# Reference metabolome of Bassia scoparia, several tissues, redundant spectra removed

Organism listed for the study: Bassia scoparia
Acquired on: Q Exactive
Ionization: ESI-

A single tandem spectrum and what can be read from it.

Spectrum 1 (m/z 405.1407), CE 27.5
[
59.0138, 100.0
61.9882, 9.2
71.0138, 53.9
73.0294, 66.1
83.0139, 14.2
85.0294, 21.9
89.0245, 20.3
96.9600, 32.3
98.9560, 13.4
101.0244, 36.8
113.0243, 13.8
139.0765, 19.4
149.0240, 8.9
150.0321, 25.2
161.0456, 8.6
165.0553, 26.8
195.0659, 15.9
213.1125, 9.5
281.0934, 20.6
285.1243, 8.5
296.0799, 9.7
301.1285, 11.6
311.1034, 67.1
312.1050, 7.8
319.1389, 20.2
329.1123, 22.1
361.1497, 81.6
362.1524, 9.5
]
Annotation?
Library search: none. No formula scored well. Low-mass fragments fit 113.0243 C5H5O3-, 101.0244 C4H5O3-, 89.0245 C3H5O3-, 85.0294 C4H5O2-, 83.0139 C4H3O2-, 73.0294 C3H5O2-, 71.0138 C3H3O2-, 59.0138 C2H3O2-. Possible markers: 89.0245 (lactate).
